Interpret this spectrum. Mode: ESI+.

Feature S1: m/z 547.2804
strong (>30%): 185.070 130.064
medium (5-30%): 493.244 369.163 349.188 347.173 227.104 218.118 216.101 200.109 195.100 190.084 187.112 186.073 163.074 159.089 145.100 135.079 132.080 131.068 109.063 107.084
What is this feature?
Peaks explained: 349.188 C22H25N2O2+, 185.070 C11H9N2O+, 135.079 C9H11O+, 130.064 C9H8N+. Ion formula probably C32H39N2O6+. Estimated probability 0.66. RT 4.1 min.

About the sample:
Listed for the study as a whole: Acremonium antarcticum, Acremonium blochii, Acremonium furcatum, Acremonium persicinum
Acquired on: impact HD
Preparation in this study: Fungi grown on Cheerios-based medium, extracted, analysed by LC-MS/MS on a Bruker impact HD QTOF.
Medium: Cheerios-based medium
Method: LC-MS/MS, Bruker impact HD
Data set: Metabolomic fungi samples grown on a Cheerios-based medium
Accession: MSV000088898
